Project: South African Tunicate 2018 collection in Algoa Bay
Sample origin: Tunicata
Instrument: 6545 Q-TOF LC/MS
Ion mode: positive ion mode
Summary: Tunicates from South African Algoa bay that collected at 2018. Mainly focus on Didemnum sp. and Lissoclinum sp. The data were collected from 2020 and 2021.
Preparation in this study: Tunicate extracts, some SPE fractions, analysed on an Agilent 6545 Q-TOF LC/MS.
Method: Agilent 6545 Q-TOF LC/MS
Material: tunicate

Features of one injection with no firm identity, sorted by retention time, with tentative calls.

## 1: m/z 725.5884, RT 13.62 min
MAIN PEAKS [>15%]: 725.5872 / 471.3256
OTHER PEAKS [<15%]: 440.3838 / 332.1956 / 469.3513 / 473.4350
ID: Tentative composition C41H82NaO8+. Another ion of the same compound would help confirm this. Confidence 0.71.
Peak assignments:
- 471.3256 C24H48NaO7+
- 725.5872 C41H82NaO8+ (precursor)

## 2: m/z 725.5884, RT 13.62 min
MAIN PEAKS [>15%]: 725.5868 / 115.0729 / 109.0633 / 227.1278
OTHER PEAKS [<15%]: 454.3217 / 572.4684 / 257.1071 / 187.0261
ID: C41H82NaO8+; most likely C41H82O8 as [M+Na]+. No structure assigned. Another ion of the same compound would help confirm this. Confidence 0.72.
Peak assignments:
- 109.0633 C7H9O+
- 227.1278 C12H19O4+
- 725.5868 C41H82NaO8+ (precursor)

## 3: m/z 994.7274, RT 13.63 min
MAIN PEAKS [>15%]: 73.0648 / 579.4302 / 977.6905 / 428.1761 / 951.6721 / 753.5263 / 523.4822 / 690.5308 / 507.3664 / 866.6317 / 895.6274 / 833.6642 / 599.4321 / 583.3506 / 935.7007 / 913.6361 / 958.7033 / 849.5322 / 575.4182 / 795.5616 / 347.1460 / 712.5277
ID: Precursor loses 2 H2O to 958.7033. Fragments with one fitting formula: 73.0648 C4H9O+. No formula scored well. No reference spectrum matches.

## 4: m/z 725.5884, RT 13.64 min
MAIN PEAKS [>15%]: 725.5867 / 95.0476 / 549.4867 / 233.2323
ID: Tentative composition C41H82NaO8+. Another ion of the same compound would help confirm this.

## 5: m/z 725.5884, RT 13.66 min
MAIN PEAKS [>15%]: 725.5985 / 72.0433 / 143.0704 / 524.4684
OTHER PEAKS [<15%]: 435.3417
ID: Tentative composition C41H82NaO8+. Another ion of the same compound would help confirm this.

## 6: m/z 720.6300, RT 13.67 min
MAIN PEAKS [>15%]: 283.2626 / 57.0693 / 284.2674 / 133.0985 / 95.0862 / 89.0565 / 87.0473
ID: Tentative composition C41H86NO8+. A better scan would help confirm this. Confidence 0.74.
Possible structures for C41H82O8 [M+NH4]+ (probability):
- 33% CCCCCCCCCCCCCCCC(=O)OCCOCCOCCOCCOCCOCCOCCCCCCCCCCCCC
- 67% other
Peak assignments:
- 57.0693 C4H9+
- 283.2626 C18H35O2+

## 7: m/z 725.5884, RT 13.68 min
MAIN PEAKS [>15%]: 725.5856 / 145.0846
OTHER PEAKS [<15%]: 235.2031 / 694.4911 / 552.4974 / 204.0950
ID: Tentative composition C41H82NaO8+. Another ion of the same compound would help confirm this. Confidence 0.68.
Peak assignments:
- 145.0846 C7H13O3+
- 235.2031 C14H28NaO+
- 725.5856 C41H82NaO8+ (precursor)

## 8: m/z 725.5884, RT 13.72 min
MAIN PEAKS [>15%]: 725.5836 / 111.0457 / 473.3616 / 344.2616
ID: Tentative composition C41H82NaO8+. Another ion of the same compound would help confirm this.

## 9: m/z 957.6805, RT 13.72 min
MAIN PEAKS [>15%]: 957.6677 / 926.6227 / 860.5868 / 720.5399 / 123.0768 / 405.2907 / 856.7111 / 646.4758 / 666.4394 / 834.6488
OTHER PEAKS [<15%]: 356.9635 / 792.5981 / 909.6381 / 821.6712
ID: Tentative composition C53H98O12P+. A better scan would help confirm this.

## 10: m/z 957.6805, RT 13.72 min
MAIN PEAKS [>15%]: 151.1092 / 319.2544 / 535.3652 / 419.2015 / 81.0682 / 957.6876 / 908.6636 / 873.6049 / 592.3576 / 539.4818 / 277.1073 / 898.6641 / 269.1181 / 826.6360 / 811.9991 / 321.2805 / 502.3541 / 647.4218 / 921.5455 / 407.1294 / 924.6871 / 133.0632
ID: Tentative composition C53H98O12P+. A better scan would help confirm this.

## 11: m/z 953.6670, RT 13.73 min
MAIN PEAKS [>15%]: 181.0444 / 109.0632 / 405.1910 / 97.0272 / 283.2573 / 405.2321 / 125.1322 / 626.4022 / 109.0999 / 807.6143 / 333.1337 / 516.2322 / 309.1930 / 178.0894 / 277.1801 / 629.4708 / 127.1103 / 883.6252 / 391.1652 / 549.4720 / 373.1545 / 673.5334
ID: Fragments with one fitting formula: 125.1322 C9H17+, 109.0999 C8H13+. No formula scored well. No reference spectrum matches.

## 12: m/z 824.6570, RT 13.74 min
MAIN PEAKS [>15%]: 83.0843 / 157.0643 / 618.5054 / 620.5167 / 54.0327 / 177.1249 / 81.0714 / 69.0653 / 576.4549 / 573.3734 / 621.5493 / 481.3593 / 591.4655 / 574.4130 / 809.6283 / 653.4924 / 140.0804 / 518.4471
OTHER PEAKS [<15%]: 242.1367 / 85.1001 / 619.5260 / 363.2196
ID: Fragments with one fitting formula: 140.0804 C6H10N3O+, 85.1001 C6H13+, 83.0843 C6H11+, 54.0327 C3H4N+. No formula scored well. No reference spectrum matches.

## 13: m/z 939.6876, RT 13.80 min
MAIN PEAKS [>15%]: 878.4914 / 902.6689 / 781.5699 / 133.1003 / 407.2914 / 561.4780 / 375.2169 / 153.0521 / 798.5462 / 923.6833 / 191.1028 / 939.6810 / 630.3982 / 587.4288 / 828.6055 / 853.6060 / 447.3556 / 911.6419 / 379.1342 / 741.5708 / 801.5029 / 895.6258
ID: Fragments with one fitting formula: 133.1003 C10H13+. No formula scored well. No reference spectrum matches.

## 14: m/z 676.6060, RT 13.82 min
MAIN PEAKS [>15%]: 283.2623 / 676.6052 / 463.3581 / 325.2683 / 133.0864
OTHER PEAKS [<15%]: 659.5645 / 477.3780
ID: Candidate ion formulas, none certain: C43H82NO2S+, score 0.55. Assuming C43H82NO2S+: peaks explained: 463.3581 C29H51O2S+, 283.2623 C18H35O2+. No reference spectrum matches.

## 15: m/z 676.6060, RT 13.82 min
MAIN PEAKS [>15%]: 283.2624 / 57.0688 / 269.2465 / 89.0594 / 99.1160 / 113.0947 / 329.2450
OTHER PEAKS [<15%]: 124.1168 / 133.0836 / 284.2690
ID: Candidate ion formulas, none certain: C43H82NO2S+, score 0.62; C46H78NO2+, score 0.19. Assuming C43H82NO2S+: peaks explained: 329.2450 C22H33O2+, 283.2624 C18H35O2+, 269.2465 C17H33O2+, 113.0947 C7H13O+, 99.1160 C7H15+, 57.0688 C4H9+. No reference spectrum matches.

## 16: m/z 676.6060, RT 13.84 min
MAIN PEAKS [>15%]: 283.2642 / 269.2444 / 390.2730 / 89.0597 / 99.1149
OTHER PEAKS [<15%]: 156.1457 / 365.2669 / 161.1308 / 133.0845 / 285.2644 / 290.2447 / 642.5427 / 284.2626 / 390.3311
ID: Fragments with one fitting formula: 161.1308 C12H17+, 89.0597 C4H9O2+. Possible markers: 89.0597 (polyethylene glycol unit). No formula scored well. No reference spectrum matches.

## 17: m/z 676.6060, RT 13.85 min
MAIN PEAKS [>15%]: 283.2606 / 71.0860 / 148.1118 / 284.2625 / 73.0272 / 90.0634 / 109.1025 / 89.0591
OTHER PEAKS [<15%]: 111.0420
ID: Candidate ion formulas, none certain: C43H82NO2S+, score 0.71; C46H78NO2+, score 0.18. Assuming C43H82NO2S+: fragments: 283.2606 C18H35O2+, 148.1118 C10H14N+, 73.0272 C3H5O2+, 71.0860 C5H11+. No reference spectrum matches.

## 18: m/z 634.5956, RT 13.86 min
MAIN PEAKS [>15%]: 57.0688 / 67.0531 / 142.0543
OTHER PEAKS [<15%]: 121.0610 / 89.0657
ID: Fragments with one fitting formula: 67.0531 C5H7+, 57.0688 C4H9+. No formula scored well. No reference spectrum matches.

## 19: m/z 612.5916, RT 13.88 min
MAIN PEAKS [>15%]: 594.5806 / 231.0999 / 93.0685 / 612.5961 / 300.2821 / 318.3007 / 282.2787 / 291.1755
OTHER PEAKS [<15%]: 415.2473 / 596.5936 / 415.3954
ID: Probably Cer 38:0;O3, C38H77NO4, as [M+H]+. Confidence 0.76.
Peak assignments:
- 93.0685 C7H9+
- 282.2787 C18H36NO+
- 594.5806 C38H76NO3+ (H2O lost)
- 612.5961 C38H78NO4+ (precursor)

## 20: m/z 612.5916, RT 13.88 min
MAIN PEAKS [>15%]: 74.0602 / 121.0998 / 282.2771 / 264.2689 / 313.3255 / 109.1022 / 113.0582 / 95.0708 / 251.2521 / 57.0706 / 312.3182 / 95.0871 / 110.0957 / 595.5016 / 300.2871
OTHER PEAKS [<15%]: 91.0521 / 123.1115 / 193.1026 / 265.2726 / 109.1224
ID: A weak lead: Cer 38:0;O3, C38H77NO4, [M+H]+.

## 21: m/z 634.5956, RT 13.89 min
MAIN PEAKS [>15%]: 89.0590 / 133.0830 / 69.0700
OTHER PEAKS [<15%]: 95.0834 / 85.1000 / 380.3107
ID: Fragments with one fitting formula: 89.0590 C4H9O2+, 85.1000 C6H13+, 69.0700 C5H9+. Possible markers: 89.0590 (polyethylene glycol unit). No formula scored well. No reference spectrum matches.

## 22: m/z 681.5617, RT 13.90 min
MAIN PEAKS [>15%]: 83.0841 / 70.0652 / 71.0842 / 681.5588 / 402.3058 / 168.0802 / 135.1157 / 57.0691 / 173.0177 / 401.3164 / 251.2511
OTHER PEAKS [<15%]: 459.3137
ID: Fragments with one fitting formula: 135.1157 C10H15+, 70.0652 C4H8N+, 57.0691 C4H9+. Possible markers: 70.0652 (proline immonium). No formula scored well. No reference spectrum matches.
